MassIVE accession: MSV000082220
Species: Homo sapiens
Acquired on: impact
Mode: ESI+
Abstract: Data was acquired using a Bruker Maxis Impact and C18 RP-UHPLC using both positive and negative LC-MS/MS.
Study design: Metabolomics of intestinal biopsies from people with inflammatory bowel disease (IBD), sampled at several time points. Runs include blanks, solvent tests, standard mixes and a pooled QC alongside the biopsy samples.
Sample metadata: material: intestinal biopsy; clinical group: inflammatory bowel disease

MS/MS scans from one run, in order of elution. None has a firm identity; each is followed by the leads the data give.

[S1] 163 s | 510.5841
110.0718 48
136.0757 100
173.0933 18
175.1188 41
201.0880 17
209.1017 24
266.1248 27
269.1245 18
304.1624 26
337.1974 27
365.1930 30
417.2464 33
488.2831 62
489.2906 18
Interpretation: Fragments with one fitting formula: 110.0718 C5H8N3+. Often a marker: 110.0718 (histidine immonium); isomers are possible.

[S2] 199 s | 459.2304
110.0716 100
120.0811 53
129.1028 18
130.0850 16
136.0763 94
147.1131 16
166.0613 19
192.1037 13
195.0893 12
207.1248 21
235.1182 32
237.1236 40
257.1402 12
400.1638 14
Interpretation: Fragments with one fitting formula: 147.1131 C6H15N2O2+, 136.0763 C8H10NO+, 129.1028 C6H13N2O+, 120.0811 C8H10N+, 110.0716 C5H8N3+. Often a marker: 136.0763 (tyrosine immonium), 120.0811 (phenylalanine immonium), 110.0716 (histidine immonium); isomers are possible.

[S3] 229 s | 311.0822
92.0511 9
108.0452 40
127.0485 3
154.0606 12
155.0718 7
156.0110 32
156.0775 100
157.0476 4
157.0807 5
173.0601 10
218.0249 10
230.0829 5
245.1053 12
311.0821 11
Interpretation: Likely Sulfadimethoxine, COc1cc(NS(=O)(=O)c2ccc(N)cc2)nc(OC)n1 (C12H14N4O4S, [M+H]+). Class: Benzene and substituted derivatives. Confidence 0.79.
Assigned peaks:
- m/z 108.0452 C6H6NO+
- m/z 155.0718 C8H11O3+ (loss of C4H4N4OS)
- m/z 156.0775 C6H10N3O2+ from *Nc1cc(OC)nc(OC)n1
- m/z 245.1053 C12H13N4O2+ (loss of H2O2S)
- m/z 311.0821 precursor
Possible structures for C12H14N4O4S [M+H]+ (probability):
- Sulfadimethoxine, COc1cc(NS(=O)(=O)c2ccc(N)cc2)nc(OC)n1 (79%)
- sulphamoprine, COc1cc(OC)nc(NS(=O)(=O)c2ccc(N)cc2)n1 (9%)
- Sulfadoxine, COc1ncnc(NS(=O)(=O)c2ccc(N)cc2)c1OC (5%)
- something else (7%)

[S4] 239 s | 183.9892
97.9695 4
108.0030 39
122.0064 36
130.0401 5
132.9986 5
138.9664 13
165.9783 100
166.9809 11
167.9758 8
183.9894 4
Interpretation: Tentatively 2-hydroxysulfanyl-1,3-benzothiazole, OSc1nc2ccccc2s1 (C7H5NOS2, [M+H]+). Confidence 0.60.
Assigned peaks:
- m/z 108.0030 C6H4S+•
- m/z 122.0064 C6H4NS+ (loss of CH2OS)
- m/z 165.9783 C7H4NS2+ (loss of H2O)
- m/z 183.9894 precursor
Possible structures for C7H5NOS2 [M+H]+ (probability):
- 2-hydroxysulfanyl-1,3-benzothiazole, OSc1nc2ccccc2s1 (60%)
- something else (40%)

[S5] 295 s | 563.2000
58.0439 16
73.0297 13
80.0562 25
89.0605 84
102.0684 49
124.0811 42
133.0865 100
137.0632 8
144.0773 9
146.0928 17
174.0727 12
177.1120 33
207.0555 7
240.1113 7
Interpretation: Fragments with one fitting formula: 146.0928 C5H12N3O2+, 89.0605 C4H9O2+. Often a marker: 89.0605 (polyethylene glycol unit); isomers are possible.

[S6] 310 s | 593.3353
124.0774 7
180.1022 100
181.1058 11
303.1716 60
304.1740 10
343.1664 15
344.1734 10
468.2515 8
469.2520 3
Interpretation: Tentatively Urobilinogen, CCC1=C(C)C(Cc2[nH]c(Cc3[nH]c(CC4NC(=O)C(C)=C4CC)c(C)c3CCC(=O)O)c(CCC(=O)O)c2C)NC1=O (C33H44N4O6, [M+H]+). Class: Tetrapyrroles and derivatives. Confidence 0.69.
Assigned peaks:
- m/z 180.1022 C10H14NO2+
- m/z 303.1716 C17H23N2O3+
- m/z 343.1664 C19H23N2O4+
- m/z 344.1734 C19H24N2O4+•
- m/z 468.2515 C26H34N3O5+ (loss of C7H11NO)
Possible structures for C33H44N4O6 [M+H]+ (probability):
- Urobilinogen, CCC1=C(C)C(Cc2[nH]c(Cc3[nH]c(CC4NC(=O)C(C)=C4CC)c(C)c3CCC(=O)O)c(CCC(=O)O)c2C)NC1=O (69%)
- CCC1=C(C)C(Cc2[nH]c(Cc3[nH]c(CC4NC(=O)C(CC)=C4C)c(C)c3CCC(=O)O)c(CCC(=O)O)c2C)NC1=O (6%)
- something else (25%)

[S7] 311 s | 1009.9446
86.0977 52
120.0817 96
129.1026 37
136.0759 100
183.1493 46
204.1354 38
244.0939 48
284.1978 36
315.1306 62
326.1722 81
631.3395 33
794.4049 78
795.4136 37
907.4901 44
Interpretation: Fragments with one fitting formula: 129.1026 C6H13N2O+, 120.0817 C8H10N+. Often a marker: 120.0817 (phenylalanine immonium); isomers are possible.

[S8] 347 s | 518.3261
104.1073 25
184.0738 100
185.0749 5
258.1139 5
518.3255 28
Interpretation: Ion C26H49NO7P+, likely [M+H]+ of C26H48NO7P; structure open. Class: Glycerophospholipids. Confidence 0.88.
Assigned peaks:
- m/z 104.1073 C5H14NO+
- m/z 184.0738 C5H15NO4P+
- m/z 258.1139 C15H16NO3+
- m/z 518.3255 precursor

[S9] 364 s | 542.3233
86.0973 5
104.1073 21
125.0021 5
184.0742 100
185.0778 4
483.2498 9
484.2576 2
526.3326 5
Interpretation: Likely the lipid LPC 20:5 (C28H48NO7P, [M+H]+). Confidence 0.82.
Assigned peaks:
- m/z 86.0973 C5H12N+
- m/z 104.1073 C5H14NO+
- m/z 184.0742 C5H15NO4P+

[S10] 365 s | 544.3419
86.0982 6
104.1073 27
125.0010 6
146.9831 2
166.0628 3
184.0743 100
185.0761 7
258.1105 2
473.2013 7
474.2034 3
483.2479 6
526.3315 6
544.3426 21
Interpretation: Likely the lipid LPC 20:4 (C28H50NO7P, [M+H]+). Confidence 0.89.
Assigned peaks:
- m/z 104.1073 C5H14NO+
- m/z 125.0010 C2H6O4P+
- m/z 184.0743 C5H15NO4P+
- m/z 526.3315 C28H49NO6P+ (loss of H2O)
- m/z 544.3426 precursor

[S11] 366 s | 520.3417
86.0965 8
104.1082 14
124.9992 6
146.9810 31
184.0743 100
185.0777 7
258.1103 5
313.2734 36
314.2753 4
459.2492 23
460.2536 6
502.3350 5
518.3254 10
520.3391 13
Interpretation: A weak lead: LPC 18:2, C26H50NO7P, [M+H]+. Confidence 0.54.
Assigned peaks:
- m/z 86.0965 C5H12N+
- m/z 104.1082 C5H14NO+
- m/z 184.0743 C5H15NO4P+
- m/z 258.1103 C8H21NO6P+
- m/z 520.3391 precursor

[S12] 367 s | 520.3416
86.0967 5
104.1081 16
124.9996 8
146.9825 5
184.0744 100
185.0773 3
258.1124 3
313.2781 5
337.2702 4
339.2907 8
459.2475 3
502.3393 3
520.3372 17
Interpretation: Ion C26H51NO7P+, likely [M+H]+ of C26H50NO7P; structure open. Class: Glycerophospholipids. Confidence 0.97.
Assigned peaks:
- m/z 86.0967 C5H12N+
- m/z 104.1081 C5H14NO+
- m/z 124.9996 C2H6O4P+
- m/z 184.0744 C5H15NO4P+
- m/z 339.2907 C21H39O3+ (loss of C5H12NO4P)
- m/z 520.3372 precursor

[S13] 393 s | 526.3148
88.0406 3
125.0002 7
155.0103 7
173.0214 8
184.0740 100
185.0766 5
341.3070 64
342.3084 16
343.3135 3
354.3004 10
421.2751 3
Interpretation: A weak lead: LPS 18:0, C24H48NO9P, [M+H]+. Confidence 0.57.
Assigned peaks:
- m/z 125.0002 C2H6O4P+
- m/z 155.0103 C3H8O5P+
- m/z 173.0214 C3H10O6P+
- m/z 184.0740 C5H15NO4P+
- m/z 341.3070 C21H41O3+ (loss of C3H8NO6P)
- m/z 354.3004 C21H40NO3+ (loss of C3H9O6P)

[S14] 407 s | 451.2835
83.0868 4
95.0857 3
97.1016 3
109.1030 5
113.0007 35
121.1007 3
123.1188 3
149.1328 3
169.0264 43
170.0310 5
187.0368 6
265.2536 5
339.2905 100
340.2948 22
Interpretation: Tentatively CCCCCCCCC=CCCCCCCCC(=O)OCC(O)COP(=O)(O)OC or a related isomer (C22H43O7P, [M+H]+). Class: Glycerophospholipids. Confidence 0.63.
Assigned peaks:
- m/z 113.0007 CH6O4P+
- m/z 169.0264 C4H10O5P+
- m/z 187.0368 C4H12O6P+
- m/z 265.2536 C18H33O+ (loss of C4H11O6P)
- m/z 339.2905 C21H39O3+ (loss of CH5O4P)
Possible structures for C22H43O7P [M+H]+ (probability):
- CCCCCCCCC=CCCCCCCCC(=O)OCC(O)COP(=O)(O)OC (63%)
- CCCCCCCCC=CCCCCCCCC(=O)OC(CO)COP(=O)(O)OC (8%)
- something else (29%)

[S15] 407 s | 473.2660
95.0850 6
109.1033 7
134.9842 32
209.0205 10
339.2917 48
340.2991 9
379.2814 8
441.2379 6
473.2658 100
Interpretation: Tentatively CCCCCCCCC=CCCCCCCCC(=O)OCC(O)COP(=O)(O)OC or a related isomer (C22H43O7P, [M+Na]+). Class: Glycerophospholipids. Confidence 0.57.
Assigned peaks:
- m/z 95.0850 C7H11+
- m/z 134.9842 C3H4O4P+
- m/z 339.2917 C21H39O3+ (loss of CH4NaO4P)
- m/z 441.2379 C21H39NaO6P+ (loss of CH4O)
- m/z 473.2658 precursor
Possible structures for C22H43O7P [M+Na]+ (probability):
- CCCCCCCCC=CCCCCCCCC(=O)OCC(O)COP(=O)(O)OC (57%)
- CCCCCCCCC=CCCCCCCCC(=O)OC(CO)COP(=O)(O)OC (11%)
- something else (32%)

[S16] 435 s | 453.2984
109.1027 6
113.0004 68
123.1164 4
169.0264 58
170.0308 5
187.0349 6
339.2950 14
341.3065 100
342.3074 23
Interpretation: Ion C22H46O7P+, likely [M+H]+ of C22H45O7P; structure open. Class: Glycerophospholipids. Confidence 0.82.
Assigned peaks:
- m/z 113.0004 CH6O4P+
- m/z 123.1164 C9H15+
- m/z 169.0264 C4H10O5P+
- m/z 341.3065 C21H41O3+ (loss of CH5O4P)
Possible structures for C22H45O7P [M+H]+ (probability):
- CCCCCCCCCCCCCCCCCC(=O)OCC(O)COP(=O)(O)OC (46%)
- something else (54%)

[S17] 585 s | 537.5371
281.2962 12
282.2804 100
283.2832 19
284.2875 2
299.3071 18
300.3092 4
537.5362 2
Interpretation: Tentatively N-[2-(hexadecanoylamino)ethyl]hexadecanamide, CCCCCCCCCCCCCCCC(=O)NCCNC(=O)CCCCCCCCCCCCCCC or a related isomer (C34H68N2O2, [M+H]+). Class: Fatty Acyls. Confidence 0.68.
Assigned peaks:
- m/z 281.2962 C18H37N2+
- m/z 282.2804 C18H36NO+
- m/z 299.3071 C18H39N2O+
- m/z 537.5362 precursor
Possible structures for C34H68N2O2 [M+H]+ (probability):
- N-[2-(hexadecanoylamino)ethyl]hexadecanamide, CCCCCCCCCCCCCCCC(=O)NCCNC(=O)CCCCCCCCCCCCCCC (68%)
- something else (32%)

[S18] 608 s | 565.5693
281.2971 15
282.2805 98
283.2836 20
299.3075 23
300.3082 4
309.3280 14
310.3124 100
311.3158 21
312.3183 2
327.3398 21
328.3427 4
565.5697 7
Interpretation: [M+H]+ of C36H72N2O2; probably N-[2-(hexadecanoylamino)ethyl]octadecanamide, CCCCCCCCCCCCCCCCCC(=O)NCCNC(=O)CCCCCCCCCCCCCCC or a near isomer. Class: Fatty Acyls. Confidence 0.73.
Assigned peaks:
- m/z 281.2971 C18H37N2+
- m/z 282.2805 C18H36NO+
- m/z 299.3075 C18H39N2O+
- m/z 309.3280 C20H41N2+
- m/z 310.3124 C20H40NO+
- m/z 565.5697 precursor
Possible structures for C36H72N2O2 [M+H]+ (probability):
- N-[2-(hexadecanoylamino)ethyl]octadecanamide, CCCCCCCCCCCCCCCCCC(=O)NCCNC(=O)CCCCCCCCCCCCCCC (73%)
- something else (27%)

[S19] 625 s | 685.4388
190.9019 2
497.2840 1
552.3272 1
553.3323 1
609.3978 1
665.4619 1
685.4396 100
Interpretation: Ion formula probably C42H63NaO4P+. This ion alone may not settle the call.
